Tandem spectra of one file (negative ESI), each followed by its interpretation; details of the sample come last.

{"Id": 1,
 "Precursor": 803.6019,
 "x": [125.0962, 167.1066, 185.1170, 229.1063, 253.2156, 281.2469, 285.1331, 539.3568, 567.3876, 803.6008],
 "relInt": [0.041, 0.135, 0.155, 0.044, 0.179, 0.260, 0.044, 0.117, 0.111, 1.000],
 "label": ["C8H13O-", "C10H15O2-", "C10H17O3-", "C11H17O5-", "C16H29O2-", "C18H33O2-", "C14H21O6-", "C30H51O8-", "C32H55O8-", "C48H83O9- precursor"]}
Interpretation: Ion formula probably C48H83O9-. Elutes at 6.3 min. Energy setting: 35.

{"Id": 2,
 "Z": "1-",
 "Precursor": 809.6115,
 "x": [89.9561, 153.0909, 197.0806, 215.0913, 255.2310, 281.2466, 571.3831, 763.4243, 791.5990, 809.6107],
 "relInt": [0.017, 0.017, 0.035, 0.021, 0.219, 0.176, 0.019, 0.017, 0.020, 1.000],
 "label": ["", "C9H13O2-", "C10H13O4-", "C10H15O5-", "C16H31O2-", "C18H33O2-", "C31H55O9-", "", "C47H83O9- (loss of H2O)", "C47H85O10- precursor"]}
Interpretation: Ion formula probably C47H85O10-. Elutes at 6.5 min. Energy setting: 35.

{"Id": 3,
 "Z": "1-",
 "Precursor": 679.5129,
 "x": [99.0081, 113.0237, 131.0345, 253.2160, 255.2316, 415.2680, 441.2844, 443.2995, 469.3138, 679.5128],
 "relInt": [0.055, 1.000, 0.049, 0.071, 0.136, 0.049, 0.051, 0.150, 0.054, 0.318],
 "label": ["C4H3O3-", "C5H5O3-", "C5H7O4-", "C16H29O2-", "C16H31O2-", "C22H39O7-", "C24H41O7-", "C24H43O7-", "C26H45O7-", "C40H71O8- precursor"]}
Interpretation: Ion C40H71O8-, likely [M-H]- of C40H72O8; structure open. Elutes at 6.6 min. Energy setting: 35.

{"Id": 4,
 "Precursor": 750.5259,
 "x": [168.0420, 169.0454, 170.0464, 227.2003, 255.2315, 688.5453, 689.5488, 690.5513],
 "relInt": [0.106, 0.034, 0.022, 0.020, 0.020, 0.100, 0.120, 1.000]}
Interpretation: Ion formula C39H77NO10P-; adduct and structure open. A better scan would help confirm this. The spectrum may be mixed. Elutes at 6.5 min. Energy setting: 35.

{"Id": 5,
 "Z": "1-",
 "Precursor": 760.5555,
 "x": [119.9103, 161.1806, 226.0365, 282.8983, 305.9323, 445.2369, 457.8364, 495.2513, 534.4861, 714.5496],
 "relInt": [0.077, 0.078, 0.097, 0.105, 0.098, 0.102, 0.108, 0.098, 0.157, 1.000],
 "label": ["", "", "C9H8NO6-", "", "", "", "", "", "C34H64NO3-", "C40H76NO9- (loss of CH2O2)"]}
Interpretation: Ion formula C41H78NO11-; adduct and structure open. Class: Sphingolipids. A better scan would help confirm this. Elutes at 6.5 min. Energy setting: 35.

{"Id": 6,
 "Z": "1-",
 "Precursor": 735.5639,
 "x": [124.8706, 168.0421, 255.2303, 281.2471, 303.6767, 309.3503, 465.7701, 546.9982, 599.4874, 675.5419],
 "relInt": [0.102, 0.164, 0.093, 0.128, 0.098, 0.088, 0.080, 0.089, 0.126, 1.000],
 "label": ["", "C4H11NO4P-", "C16H31O2-", "C18H33O2-", "", "C22H45-", "", "", "", "C37H76N2O6P- (loss of C2H4O2)"]}
Interpretation: Probably SM 33:0;O2, C38H79N2O6P, as [M+HCOO]-. The spectrum may be mixed. Elutes at 6.3 min. Energy setting: 35.

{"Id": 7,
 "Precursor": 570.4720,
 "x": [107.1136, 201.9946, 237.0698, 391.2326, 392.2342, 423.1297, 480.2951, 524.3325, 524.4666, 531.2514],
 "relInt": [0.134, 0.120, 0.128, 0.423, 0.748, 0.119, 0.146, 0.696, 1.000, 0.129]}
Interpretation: Ion formula probably C33H64NO6-. A better scan would help confirm this. Much of the strong signal is not assigned to this ion. The spectrum may be mixed. Elutes at 6.3 min. Energy setting: 35.

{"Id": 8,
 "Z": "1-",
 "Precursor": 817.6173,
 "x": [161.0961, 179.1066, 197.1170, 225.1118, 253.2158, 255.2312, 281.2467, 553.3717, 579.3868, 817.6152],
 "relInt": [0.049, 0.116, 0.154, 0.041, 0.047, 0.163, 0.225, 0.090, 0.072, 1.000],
 "label": ["C11H13O-", "C11H15O2-", "C11H17O3-", "C12H17O4-", "C16H29O2-", "C16H31O2-", "C18H33O2-", "C31H53O8-", "C33H55O8-", "C49H85O9- precursor"]}
Interpretation: Ion formula probably C49H85O9-. Elutes at 6.5 min. Energy setting: 35.

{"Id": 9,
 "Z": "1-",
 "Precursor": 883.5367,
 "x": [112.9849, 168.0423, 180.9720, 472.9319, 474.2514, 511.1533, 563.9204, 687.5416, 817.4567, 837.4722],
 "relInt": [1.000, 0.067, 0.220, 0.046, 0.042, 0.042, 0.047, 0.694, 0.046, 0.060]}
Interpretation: Ion formula probably C47H80O13P-. A better scan would help confirm this. Much of the strong signal is not assigned to this ion. Elutes at 6.5 min. Energy setting: 35.

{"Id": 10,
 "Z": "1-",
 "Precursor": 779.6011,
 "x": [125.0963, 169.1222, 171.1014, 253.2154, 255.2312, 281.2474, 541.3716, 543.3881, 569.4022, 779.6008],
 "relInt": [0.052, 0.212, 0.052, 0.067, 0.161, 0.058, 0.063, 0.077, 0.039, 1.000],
 "label": ["C8H13O-", "C10H17O2-", "C9H15O3-", "C16H29O2-", "C16H31O2-", "C18H33O2-", "C30H53O8-", "C30H55O8-", "C32H57O8-", "C46H83O9- precursor"]}
Interpretation: Ion formula probably C46H83O9-. Elutes at 6.4 min. Energy setting: 35.

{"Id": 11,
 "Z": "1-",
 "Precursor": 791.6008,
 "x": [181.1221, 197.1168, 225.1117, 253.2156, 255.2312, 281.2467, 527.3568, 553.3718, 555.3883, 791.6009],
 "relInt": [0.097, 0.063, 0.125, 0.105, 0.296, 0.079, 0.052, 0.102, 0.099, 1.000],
 "label": ["C11H17O2-", "C11H17O3-", "C12H17O4-", "C16H29O2-", "C16H31O2-", "C18H33O2-", "C29H51O8-", "C31H53O8-", "C31H55O8-", "C47H83O9- precursor"]}
Interpretation: Ion formula probably C47H83O9-. Elutes at 6.5 min. Energy setting: 35.

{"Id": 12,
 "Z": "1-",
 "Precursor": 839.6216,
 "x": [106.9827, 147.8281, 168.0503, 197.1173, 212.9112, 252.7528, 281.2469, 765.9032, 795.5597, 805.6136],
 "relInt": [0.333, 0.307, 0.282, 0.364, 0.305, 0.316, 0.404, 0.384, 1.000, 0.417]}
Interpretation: Ion formula probably C48H87O11-. Another ion of the same compound would help confirm this. Elutes at 6.3 min. Energy setting: 35.

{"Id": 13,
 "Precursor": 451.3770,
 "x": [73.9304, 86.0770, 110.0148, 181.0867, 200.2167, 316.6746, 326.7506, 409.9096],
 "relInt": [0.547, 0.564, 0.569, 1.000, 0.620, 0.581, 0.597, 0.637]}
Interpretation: Ion formula probably C28H51O4-. A better scan would help confirm this. Much of the strong signal is not assigned to this ion. The spectrum may be mixed. Elutes at 6.6 min. Energy setting: 35.

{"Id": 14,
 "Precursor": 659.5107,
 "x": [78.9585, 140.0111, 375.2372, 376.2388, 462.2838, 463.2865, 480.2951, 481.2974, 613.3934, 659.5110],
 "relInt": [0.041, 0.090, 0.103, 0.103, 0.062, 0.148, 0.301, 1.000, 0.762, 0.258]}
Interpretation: Ion formula probably C36H72N2O6P-. Much of the strong signal is not assigned to this ion. The spectrum may be mixed. Elutes at 6.5 min. Energy setting: 35.

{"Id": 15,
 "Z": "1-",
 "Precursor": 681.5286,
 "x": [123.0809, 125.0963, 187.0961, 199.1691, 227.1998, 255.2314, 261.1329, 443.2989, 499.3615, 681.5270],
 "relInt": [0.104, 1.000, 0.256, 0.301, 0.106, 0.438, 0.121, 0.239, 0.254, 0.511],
 "label": ["C8H11O-", "C8H13O-", "C9H15O4-", "C12H23O2-", "C14H27O2-", "C16H31O2-", "C12H21O6-", "C24H43O7-", "C28H51O7- (loss of C12H22O)", "C40H73O8- precursor"]}
Interpretation: Ion formula probably C40H73O8-. Elutes at 6.3 min. Energy setting: 35.

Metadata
Organism: Homo sapiens
MS platform: Obitrap ID-X Tribrid
Study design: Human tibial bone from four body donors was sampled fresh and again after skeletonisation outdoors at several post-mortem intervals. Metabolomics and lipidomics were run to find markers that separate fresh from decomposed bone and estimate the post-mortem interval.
Material: tibial bone
Time: 2-10 days (fresh, pre-placement)
Method: HILIC, negative ESI, metabolomics
Decomposition stage: Fresh
Clinical group: deceased body donor
Dataset: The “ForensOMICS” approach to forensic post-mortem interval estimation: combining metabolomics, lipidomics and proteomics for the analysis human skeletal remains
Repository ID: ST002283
